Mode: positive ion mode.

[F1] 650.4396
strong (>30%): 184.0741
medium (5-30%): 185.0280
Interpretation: Ion formula probably C33H65NO9P+. RT 987 s.

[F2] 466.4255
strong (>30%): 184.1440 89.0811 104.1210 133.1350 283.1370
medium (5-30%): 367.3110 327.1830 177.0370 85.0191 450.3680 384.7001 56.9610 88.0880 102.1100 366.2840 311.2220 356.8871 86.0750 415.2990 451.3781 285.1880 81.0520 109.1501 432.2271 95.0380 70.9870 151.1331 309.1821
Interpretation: Ion formula C29H56NO3+; adduct and structure open. This scan alone may not settle the call. Some main peaks are unassigned, so the spectrum may be mixed. RT 987 s.

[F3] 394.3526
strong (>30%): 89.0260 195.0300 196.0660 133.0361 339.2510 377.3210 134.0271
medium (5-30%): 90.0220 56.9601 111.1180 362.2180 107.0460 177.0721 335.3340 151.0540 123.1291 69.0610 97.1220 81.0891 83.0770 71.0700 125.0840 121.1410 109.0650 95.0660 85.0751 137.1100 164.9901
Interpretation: Ion formula C21H48NO5+; adduct and structure open. This scan alone may not settle the call. RT 987 s.

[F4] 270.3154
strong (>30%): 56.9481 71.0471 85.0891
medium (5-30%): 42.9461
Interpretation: Ion formula probably C18H40N+. Some main peaks are unassigned, so the spectrum may be mixed. RT 987 s.

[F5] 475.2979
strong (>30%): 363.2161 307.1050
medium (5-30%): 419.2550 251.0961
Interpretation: Ion formula probably C28H44O4P+. This scan alone may not settle the call. Some main peaks are unassigned, so the spectrum may be mixed. RT 987 s.

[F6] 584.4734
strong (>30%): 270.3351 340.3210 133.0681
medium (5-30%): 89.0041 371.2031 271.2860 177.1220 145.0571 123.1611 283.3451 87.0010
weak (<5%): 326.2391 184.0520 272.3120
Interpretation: Ion formula C30H66NO9+; adduct and structure open. This scan alone may not settle the call. Some main peaks are unassigned, so the spectrum may be mixed. RT 988 s.

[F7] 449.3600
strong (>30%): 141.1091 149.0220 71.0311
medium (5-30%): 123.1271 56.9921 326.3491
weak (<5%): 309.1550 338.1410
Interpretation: Ion formula probably C26H50NaO4+. This ion alone may not settle the call. Some main peaks are unassigned, so the spectrum may be mixed. RT 988 s.

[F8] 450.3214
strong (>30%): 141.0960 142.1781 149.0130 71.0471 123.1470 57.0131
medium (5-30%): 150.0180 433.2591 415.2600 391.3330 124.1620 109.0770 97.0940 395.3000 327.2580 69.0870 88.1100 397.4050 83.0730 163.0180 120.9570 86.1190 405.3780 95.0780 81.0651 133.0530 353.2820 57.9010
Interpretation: Ion formula probably C26H44NO5+. Some main peaks are unassigned, so the spectrum may be mixed. RT 987 s.

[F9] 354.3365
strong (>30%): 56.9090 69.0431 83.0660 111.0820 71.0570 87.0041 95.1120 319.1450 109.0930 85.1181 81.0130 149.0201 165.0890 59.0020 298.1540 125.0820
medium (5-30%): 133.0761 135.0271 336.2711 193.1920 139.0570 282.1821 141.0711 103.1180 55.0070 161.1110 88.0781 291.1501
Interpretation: No annotation. RT 988 s.

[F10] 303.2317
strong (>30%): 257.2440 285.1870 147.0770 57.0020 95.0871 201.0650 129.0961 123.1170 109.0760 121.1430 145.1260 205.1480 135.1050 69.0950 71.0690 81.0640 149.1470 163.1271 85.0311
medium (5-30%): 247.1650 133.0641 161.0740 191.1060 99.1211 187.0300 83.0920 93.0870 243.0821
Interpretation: Ion formula probably C20H31O2+. Some main peaks are unassigned, so the spectrum may be mixed. RT 987 s.

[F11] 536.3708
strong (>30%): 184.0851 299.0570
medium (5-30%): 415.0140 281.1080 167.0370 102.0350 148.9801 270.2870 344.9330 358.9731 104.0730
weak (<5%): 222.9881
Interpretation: Ion formula probably C27H55NO7P+. RT 988 s.

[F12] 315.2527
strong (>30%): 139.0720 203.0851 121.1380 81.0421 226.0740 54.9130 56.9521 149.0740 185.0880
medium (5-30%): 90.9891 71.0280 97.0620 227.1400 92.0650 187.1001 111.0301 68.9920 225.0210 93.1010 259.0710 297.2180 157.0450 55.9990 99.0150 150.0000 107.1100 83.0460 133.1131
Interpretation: Ion formula C18H35O4+; adduct and structure open. This scan alone may not settle the call. RT 988 s.

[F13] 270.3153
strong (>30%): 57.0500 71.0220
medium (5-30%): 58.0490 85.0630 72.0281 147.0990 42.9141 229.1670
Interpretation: Ion formula probably C18H40N+. Some main peaks are unassigned, so the spectrum may be mixed. RT 988 s.

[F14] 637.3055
strong (>30%): 582.2650 [C36H37FNO5+ (loss of CH6NNa)] 526.2600
medium (5-30%): 581.2680 [C37H38FO5+ (loss of H5N2Na)] 525.2271 183.9581 393.1760
weak (<5%): 337.0570 [C19H10N2NaO3+] 394.1300
Interpretation: [M+Na]+ of C37H43FN2O5; best candidate, uncertain: CC(C)c1c(C(=O)Nc2ccccc2)c(-c2ccccc2)c(-c2ccc(F)cc2)n1CCC(O)CC(O)CC(=O)OC(C)(C)C. This scan alone may not settle the call. (p = 0.66). RT 988 s.
Chance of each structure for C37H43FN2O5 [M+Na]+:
66% CC(C)c1c(C(=O)Nc2ccccc2)c(-c2ccccc2)c(-c2ccc(F)cc2)n1CCC(O)CC(O)CC(=O)OC(C)(C)C
34% not listed

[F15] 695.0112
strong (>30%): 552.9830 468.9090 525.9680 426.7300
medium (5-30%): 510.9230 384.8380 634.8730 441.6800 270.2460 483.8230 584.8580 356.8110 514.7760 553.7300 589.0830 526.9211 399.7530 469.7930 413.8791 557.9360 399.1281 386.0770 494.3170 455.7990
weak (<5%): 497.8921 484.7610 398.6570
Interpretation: Likely inorganic or metal-containing ion. (p = 0.65). RT 988 s.

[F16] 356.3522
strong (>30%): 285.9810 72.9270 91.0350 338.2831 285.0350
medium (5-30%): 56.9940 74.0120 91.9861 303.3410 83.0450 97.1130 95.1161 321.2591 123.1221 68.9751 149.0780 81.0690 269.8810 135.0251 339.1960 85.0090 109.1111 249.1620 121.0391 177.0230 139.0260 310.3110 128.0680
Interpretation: Ion formula probably C22H46NO2+. Some main peaks are unassigned, so the spectrum may be mixed. RT 988 s.

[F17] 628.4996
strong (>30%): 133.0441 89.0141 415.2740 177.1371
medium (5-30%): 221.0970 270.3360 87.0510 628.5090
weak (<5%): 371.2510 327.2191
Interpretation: Ion formula probably C32H70NO10+. This scan alone may not settle the call. Some main peaks are unassigned, so the spectrum may be mixed. RT 988 s.

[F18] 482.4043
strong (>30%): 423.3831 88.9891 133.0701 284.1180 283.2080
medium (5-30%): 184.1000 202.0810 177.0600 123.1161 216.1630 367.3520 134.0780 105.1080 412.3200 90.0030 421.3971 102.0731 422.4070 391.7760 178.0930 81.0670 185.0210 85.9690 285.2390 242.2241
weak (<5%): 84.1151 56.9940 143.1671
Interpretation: Ion formula probably C25H56NO7+. This scan alone may not settle the call. Some main peaks are unassigned, so the spectrum may be mixed. RT 987 s.

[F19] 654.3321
strong (>30%): 581.2640 [C29H45NO7P2+•] 637.3540
medium (5-30%): 525.2090 270.3240
Interpretation: Ion formula probably C33H54NO8P2+. This scan alone may not settle the call. (p = 0.85). RT 988 s.

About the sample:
Organism: Homo sapiens
MS platform: Orbitrap Eclipse
Method: MS/MS in quadrupole linear ion trap
Material: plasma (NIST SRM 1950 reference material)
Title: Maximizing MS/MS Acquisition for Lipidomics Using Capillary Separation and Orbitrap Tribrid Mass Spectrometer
